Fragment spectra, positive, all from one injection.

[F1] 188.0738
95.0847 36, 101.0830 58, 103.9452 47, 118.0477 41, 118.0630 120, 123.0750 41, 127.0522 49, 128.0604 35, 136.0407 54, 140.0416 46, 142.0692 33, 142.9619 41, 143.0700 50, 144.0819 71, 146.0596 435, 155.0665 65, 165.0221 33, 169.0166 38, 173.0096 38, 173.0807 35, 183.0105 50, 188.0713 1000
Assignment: Low-mass fragments fit 95.0847 C7H11+. Retention time: 58 s.

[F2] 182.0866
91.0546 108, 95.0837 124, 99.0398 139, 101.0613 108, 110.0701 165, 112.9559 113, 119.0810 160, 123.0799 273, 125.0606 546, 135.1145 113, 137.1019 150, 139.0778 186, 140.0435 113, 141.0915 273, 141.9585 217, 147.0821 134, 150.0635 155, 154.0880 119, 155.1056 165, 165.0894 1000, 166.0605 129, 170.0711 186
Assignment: Unassigned. Retention time: 90 s.

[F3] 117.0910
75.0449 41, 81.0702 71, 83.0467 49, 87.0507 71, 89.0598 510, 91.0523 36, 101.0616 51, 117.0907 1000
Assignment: Likely formula C6H12O2 ([M+H]+, ion C6H13O2+). A better scan would help confirm this. Confidence 0.92. Retention time: 192 s.
Annotated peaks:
m/z 75.0449 C3H7O2+ loss of C3H6
m/z 81.0702 C6H9+ loss of 2 H2O
m/z 89.0598 C4H9O2+ loss of C2H4
m/z 117.0907 C6H13O2+ precursor
Candidates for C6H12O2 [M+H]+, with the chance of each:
hexanoate, CCCCCC(=O)O, p=33%
4-Methylvaleric acid, CC(C)CCC(=O)O, p=6%
2-Methylvaleric Acid, CCCC(C)C(=O)O, p=4%
2,2-dimethylbutyric acid, CCC(C)(C)C(=O)O, p=3%
2-ethylbutyric acid, CCC(CC)C(=O)O, p=3%
none of these, p=51%

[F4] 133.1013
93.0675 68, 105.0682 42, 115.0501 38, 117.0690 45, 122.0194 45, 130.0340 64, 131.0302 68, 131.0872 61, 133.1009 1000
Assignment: Ion formula C10H13+; adduct and structure open. Retention time: 203 s.

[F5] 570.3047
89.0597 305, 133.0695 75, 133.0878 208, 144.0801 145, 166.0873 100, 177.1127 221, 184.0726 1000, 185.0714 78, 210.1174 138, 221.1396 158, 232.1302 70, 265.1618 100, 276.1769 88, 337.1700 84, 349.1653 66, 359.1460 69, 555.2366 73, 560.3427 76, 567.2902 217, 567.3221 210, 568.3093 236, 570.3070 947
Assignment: Low-mass fragments fit 144.0801 C10H10N+, 89.0597 C4H9O2+. Often a marker: 89.0597 (polyethylene glycol unit); isomers are possible. Retention time: 205 s.

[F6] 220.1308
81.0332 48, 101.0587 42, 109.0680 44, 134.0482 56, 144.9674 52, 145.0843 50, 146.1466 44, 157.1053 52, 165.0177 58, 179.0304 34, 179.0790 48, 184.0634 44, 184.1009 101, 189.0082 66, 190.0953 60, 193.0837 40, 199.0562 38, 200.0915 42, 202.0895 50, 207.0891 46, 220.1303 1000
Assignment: Ion formula C11H19NNaO2+; adduct and structure open. This ion alone may not settle the call. Retention time: 209 s.

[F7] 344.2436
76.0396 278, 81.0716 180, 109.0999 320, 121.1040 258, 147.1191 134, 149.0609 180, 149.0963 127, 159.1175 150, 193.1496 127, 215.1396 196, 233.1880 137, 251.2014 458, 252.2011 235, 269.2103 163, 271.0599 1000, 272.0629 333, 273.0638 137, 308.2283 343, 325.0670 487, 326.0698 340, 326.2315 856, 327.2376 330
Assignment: Best ion formula, uncertain: C18H34NO5+. Much of the strong signal is not assigned to this ion. Retention time: 222 s.

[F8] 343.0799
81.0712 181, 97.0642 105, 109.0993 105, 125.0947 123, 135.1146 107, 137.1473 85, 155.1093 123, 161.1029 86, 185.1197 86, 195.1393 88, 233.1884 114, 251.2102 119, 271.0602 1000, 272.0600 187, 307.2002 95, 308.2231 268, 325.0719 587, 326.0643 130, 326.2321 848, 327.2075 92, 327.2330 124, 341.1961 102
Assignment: Best ion formula, uncertain: C18H15O7+. A better scan would help confirm this. Much of the strong signal is not assigned to this ion. Retention time: 223 s.

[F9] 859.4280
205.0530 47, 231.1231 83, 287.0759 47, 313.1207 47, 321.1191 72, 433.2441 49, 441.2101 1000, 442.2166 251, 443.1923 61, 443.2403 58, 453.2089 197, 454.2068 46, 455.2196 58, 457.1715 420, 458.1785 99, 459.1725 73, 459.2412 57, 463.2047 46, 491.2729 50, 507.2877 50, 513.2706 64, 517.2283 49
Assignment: Best ion formula, uncertain: C40H68NaO18+. Retention time: 237 s.
Annotated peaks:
m/z 231.1231 C11H19O5+
m/z 287.0759 C12H15O8+
m/z 433.2441 C21H37O9+
m/z 443.1923 C21H31O10+
m/z 453.2089 C21H34NaO9+
m/z 457.1715 C21H29O11+
m/z 459.2412 C19H39O12+
m/z 463.2047 C35H27O+
m/z 513.2706 C26H41O10+
m/z 517.2283 C24H37O12+

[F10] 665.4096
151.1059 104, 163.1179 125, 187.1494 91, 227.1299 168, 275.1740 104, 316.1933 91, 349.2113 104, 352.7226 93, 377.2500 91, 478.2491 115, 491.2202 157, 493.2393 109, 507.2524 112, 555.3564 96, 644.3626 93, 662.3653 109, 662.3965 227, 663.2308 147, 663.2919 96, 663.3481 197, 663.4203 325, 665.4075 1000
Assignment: Unassigned. Retention time: 311 s.

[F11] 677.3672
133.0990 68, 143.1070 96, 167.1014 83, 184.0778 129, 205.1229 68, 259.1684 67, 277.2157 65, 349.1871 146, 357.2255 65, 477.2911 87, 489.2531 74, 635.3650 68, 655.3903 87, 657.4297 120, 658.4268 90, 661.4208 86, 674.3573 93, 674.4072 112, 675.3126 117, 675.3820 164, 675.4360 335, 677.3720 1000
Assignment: Low-mass fragments fit 143.1070 C8H15O2+. Retention time: 335 s.

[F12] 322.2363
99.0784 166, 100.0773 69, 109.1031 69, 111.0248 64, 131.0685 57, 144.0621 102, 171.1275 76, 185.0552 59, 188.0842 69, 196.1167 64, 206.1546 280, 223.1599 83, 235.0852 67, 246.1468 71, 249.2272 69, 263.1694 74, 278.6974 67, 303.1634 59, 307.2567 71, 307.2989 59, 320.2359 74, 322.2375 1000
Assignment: Best ion formula, uncertain: C19H32NO3+. A better scan would help confirm this. Retention time: 340 s.

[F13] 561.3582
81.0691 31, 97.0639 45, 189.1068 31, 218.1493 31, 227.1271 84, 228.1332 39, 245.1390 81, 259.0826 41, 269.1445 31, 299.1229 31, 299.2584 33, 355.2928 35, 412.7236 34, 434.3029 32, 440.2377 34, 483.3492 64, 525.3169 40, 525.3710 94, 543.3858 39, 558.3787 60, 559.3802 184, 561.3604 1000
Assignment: Best ion formula, uncertain: C27H54NaO10+. This ion alone may not settle the call. Retention time: 349 s.

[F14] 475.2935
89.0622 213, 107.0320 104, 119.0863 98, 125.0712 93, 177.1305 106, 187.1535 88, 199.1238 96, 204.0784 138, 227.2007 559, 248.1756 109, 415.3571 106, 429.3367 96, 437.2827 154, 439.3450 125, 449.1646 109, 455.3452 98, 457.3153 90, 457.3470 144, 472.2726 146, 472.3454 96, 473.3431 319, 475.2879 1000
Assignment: Low-mass fragments fit 125.0712 C6H9N2O+. Retention time: 361 s.

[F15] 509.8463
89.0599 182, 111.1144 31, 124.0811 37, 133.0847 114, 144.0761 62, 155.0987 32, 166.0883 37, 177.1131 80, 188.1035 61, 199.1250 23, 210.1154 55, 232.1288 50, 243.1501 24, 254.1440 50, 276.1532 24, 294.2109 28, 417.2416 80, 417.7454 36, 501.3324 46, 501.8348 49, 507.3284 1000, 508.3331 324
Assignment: Low-mass fragments fit 144.0761 C5H10N3O2+, 89.0599 C4H9O2+. Often a marker: 89.0599 (polyethylene glycol unit); isomers are possible. Retention time: 377 s.

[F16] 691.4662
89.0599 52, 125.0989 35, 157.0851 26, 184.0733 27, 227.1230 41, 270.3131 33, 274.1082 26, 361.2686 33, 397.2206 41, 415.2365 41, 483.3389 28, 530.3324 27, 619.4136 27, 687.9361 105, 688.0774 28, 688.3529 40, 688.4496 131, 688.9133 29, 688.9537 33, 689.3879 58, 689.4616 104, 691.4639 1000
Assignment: Low-mass fragments fit 89.0599 C4H9O2+. Often a marker: 89.0599 (polyethylene glycol unit); isomers are possible. Retention time: 402 s.

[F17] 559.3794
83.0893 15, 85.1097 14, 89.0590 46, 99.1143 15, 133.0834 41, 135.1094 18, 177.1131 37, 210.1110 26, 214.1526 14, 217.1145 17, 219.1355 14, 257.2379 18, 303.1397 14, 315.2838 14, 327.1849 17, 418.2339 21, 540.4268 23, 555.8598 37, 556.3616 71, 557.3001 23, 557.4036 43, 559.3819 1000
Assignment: Best ion formula, uncertain: C28H56NaO9+. A better scan would help confirm this. Retention time: 404 s.

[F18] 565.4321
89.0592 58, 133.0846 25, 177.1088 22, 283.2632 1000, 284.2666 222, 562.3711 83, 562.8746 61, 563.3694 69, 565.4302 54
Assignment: Tentatively CCCCCCCCCCCCCCCC(=O)OCCOCCOCCOCCOCCOCCOCCO or a related isomer (C30H60O9, [M+H]+). Confidence 0.55. Retention time: 441 s.
Annotated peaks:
m/z 89.0592 C4H9O2+
m/z 283.2632 C18H35O2+
m/z 565.4302 C30H61O9+ precursor
Candidates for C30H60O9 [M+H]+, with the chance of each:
CCCCCCCCCCCCCCCC(=O)OCCOCCOCCOCCOCCOCCOCCO, p=55%
CCCCCCCCC(CCCCCC)C(=O)OCCOCCOCCOCCOCCOCCOCCO (in silico), p=3%
none of these, p=42%

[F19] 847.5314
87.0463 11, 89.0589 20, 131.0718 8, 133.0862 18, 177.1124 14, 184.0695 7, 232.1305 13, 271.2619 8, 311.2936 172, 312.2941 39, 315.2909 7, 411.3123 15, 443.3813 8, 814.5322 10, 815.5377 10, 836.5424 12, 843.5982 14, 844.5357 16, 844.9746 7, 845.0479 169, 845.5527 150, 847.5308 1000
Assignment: Low-mass fragments fit 133.0862 C6H13O3+, 89.0589 C4H9O2+. Retention time: 449 s.

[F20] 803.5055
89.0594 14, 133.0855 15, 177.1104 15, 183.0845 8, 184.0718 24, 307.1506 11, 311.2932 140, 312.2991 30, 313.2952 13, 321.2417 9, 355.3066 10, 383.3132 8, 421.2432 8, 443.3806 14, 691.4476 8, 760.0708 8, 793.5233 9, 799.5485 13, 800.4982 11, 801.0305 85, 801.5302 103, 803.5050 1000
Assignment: Low-mass fragments fit 133.0855 C6H13O3+, 89.0594 C4H9O2+. Retention time: 452 s.

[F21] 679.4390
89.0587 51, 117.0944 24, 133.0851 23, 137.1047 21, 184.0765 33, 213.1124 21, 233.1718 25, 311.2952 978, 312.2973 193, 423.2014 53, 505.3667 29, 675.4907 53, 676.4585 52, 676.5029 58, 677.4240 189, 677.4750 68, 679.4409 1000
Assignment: Best ion formula, uncertain: C36H64NaO10+. Retention time: 473 s.
Annotated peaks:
m/z 311.2952 C20H39O2+
m/z 679.4409 C36H64NaO10+ precursor

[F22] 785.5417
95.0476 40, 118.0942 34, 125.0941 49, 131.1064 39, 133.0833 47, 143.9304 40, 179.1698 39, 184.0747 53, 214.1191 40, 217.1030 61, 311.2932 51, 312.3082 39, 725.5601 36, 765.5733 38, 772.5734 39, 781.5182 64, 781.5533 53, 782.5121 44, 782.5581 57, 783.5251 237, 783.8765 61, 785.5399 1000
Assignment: Low-mass fragments fit 131.1064 C7H15O2+. Retention time: 495 s.

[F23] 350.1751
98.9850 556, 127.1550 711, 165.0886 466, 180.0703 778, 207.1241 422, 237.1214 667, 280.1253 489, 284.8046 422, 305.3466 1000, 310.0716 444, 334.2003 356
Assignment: Best ion formula, uncertain: C22H24NO3+. Retention time: 574 s.
